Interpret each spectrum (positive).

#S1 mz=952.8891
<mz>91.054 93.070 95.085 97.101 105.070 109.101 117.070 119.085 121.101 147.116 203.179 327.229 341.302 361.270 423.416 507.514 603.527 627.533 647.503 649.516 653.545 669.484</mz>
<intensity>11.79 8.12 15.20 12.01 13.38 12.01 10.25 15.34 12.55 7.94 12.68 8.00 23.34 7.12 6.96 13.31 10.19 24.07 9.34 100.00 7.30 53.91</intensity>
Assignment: By mass alone: 147.116 C11H15+, 121.101 C9H13+, 119.085 C9H11+, 117.070 C9H9+, 109.101 C8H13+, 105.070 C8H9+, 97.101 C7H13+, 95.085 C7H11+, 93.070 C7H9+, 91.054 C7H7+. RT 70.7 min.

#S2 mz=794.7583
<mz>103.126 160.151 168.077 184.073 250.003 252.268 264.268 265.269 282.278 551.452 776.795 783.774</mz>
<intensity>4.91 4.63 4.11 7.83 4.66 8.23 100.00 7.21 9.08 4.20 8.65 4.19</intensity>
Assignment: Best ion formula, uncertain: C50H100NO5+. This scan alone may not settle the call. Confidence 0.72. RT 70.2 min.
Assigned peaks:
- 282.278 C18H36NO+
- 264.268 C18H34N+
- 252.268 C17H34N+

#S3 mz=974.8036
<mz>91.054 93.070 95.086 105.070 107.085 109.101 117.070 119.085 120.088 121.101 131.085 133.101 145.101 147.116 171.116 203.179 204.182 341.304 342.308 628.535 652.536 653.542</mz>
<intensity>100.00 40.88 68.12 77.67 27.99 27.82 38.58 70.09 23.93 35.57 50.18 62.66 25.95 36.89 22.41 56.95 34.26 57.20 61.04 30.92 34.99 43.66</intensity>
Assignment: Ion formula C63H106NO6+; adduct and structure open. Likely class: Glycerolipids. What was isolated is the M+2 isotope of that ion. Confidence 0.91. RT 70.3 min.

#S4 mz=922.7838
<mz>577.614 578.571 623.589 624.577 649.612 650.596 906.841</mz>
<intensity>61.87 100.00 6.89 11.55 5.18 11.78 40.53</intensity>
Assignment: Best ion formula, uncertain: C59H104NO6+. RT 70.3 min.

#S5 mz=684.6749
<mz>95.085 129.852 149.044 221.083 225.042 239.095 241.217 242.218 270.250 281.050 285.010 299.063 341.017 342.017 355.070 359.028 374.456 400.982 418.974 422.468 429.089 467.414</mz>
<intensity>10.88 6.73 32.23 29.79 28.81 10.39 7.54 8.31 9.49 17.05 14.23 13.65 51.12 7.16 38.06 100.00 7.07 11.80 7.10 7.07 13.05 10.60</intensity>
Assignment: By mass alone: 149.044 C5H9O5+, 95.085 C7H11+. RT 71.0 min.

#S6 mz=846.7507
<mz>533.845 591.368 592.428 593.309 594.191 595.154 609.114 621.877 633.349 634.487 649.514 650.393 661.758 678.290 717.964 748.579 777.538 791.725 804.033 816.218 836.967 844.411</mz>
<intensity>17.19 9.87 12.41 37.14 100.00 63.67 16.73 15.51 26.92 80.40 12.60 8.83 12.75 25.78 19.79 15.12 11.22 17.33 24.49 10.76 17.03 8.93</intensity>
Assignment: Best ion formula, uncertain: C53H100NO6+. RT 70.2 min.

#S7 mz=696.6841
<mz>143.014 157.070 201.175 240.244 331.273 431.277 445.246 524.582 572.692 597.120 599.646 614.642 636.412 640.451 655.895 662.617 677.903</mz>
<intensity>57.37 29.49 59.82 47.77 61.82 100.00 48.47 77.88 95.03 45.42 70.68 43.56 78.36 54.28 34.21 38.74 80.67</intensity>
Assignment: Ion formula C44H90NO4+; adduct and structure open. This scan alone may not settle the call. RT 71.2 min.

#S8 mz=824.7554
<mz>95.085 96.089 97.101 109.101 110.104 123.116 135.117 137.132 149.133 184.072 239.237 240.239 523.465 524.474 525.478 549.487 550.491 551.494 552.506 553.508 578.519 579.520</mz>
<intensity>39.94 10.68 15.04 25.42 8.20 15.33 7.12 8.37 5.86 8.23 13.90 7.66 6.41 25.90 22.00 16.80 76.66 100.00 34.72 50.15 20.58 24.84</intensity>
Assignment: By mass alone: 149.133 C11H17+, 137.132 C10H17+, 135.117 C10H15+, 123.116 C9H15+, 109.101 C8H13+, 97.101 C7H13+, 95.085 C7H11+. RT 70.8 min.

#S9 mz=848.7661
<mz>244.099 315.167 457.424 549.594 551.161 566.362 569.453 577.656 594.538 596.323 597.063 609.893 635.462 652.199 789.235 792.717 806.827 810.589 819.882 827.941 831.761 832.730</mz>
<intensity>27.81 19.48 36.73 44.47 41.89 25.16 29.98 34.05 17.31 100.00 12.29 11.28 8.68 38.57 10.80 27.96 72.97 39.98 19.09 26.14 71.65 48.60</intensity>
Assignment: Best ion formula, uncertain: C53H102NO6+. RT 70.8 min.

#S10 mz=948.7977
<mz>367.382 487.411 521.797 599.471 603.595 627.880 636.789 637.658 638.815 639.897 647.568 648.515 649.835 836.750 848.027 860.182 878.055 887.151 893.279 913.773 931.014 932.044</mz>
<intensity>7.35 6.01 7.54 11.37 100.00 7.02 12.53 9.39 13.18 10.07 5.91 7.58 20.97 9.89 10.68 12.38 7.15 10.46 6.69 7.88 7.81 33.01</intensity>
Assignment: Best ion formula, uncertain: C61H106NO6+. RT 70.5 min.

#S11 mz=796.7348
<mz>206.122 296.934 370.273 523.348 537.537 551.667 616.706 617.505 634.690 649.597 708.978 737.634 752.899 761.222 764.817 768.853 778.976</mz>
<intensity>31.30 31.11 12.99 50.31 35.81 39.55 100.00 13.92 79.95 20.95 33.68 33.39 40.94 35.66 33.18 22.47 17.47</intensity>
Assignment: Best ion formula, uncertain: C49H98NO6+. RT 70.7 min.

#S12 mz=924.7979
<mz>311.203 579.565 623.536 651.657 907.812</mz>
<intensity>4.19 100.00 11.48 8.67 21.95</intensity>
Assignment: Best ion formula, uncertain: C59H106NO6+. Some main peaks are unassigned, so the spectrum may be mixed. RT 71.2 min.

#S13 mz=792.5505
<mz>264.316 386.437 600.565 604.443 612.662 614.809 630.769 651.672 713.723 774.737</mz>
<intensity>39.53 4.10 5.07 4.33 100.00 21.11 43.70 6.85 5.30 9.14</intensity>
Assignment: Best ion formula, uncertain: C45H79NO8P+. Some main peaks are unassigned, so the spectrum may be mixed. RT 70.2 min.

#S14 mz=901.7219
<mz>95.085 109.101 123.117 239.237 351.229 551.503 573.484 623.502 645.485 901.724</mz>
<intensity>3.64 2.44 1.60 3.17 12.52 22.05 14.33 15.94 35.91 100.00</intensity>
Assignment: Best ion formula, uncertain: C57H98NaO6+. RT 70.4 min.
Assigned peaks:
- 901.724 C57H98NaO6+ precursor
- 645.485 C41H66NaO4+
- 551.503 C35H67O4+
- 351.229 C22H32NaO2+
- 239.237 C16H31O+
- 123.117 C9H15+
- 109.101 C8H13+
- 95.085 C7H11+

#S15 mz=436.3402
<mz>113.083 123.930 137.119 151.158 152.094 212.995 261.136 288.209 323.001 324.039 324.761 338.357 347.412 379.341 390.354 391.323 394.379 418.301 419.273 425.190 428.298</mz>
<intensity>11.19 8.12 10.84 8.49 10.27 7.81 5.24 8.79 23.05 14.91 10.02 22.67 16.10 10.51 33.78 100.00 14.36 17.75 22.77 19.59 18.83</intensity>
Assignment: Best ion formula, uncertain: C26H46NO4+. This scan alone may not settle the call. RT 71.4 min.

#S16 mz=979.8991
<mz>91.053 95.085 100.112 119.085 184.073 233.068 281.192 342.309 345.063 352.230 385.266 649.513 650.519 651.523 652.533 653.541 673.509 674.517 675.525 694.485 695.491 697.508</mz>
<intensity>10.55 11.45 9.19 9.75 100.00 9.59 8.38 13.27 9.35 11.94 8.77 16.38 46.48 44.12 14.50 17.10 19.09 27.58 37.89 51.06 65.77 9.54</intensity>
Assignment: By mass alone: 119.085 C9H11+, 100.112 C6H14N+, 95.085 C7H11+. RT 70.4 min.

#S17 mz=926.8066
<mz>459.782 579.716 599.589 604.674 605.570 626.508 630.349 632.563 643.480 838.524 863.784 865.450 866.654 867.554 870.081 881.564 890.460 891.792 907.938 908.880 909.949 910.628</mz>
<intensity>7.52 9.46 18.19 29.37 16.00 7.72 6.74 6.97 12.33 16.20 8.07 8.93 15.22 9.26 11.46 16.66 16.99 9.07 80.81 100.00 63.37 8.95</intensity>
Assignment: Best ion formula, uncertain: C59H106NO6+. What was isolated is the M+2 isotope of that ion. RT 70.8 min.

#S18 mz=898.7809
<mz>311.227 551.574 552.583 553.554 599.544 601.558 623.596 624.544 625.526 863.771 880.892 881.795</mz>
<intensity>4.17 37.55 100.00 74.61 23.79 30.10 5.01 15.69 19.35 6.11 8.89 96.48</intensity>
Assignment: Ion C57H104NO6+, likely [M+NH4]+ of C57H100O6; structure open. Likely class: Glycerolipids. This scan alone may not settle the call. Confidence 0.86. RT 70.3 min.
Assigned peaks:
- 623.596 C40H79O4+
- 553.554 C36H73O3+
- 551.574 C37H75O2+

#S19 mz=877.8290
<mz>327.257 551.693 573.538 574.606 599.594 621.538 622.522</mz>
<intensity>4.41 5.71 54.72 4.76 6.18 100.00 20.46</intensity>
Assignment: Best ion formula, uncertain: C55H109N2O5+. This ion alone may not settle the call. RT 70.6 min.

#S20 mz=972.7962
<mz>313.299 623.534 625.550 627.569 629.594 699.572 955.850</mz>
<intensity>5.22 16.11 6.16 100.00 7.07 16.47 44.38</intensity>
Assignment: Best ion formula, uncertain: C63H106NO6+. RT 70.1 min.
Assigned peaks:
- 699.572 C48H75O3+
- 627.569 C42H75O3+

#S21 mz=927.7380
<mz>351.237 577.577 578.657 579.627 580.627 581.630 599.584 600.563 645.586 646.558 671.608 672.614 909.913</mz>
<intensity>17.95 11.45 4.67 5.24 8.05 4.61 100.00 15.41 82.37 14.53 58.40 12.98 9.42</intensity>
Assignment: Ion formula C59H100NaO6+; adduct and structure open. This scan alone may not settle the call. RT 70.4 min.

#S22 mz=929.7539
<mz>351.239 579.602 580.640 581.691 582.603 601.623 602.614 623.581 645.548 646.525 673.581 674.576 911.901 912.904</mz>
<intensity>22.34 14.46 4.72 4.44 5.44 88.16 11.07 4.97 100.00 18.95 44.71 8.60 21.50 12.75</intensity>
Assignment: Ion formula C59H102NaO6+; adduct and structure open. This scan alone may not settle the call. RT 71.2 min.

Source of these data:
Source: Mus musculus
MS platform: LTQ Orbitrap Velos
Study design: Lipidomics of C57BL/6J mouse cortex after infection with wild-type West Nile virus, an E218A mutant, or mock inoculation with PBS. Samples were collected at 1, 2, 4 and 6 days after infection with 5 mice per group.
Treatment: wild-type West Nile virus
Time: 1 days
Method: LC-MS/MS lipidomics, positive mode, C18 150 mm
Extract: MPLEx chloroform/methanol, lipid phase
Material: brain cortex
Strain: C57BL/6J
Title: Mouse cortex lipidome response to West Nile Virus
Tags: omics, lipidomics, WNV
Repository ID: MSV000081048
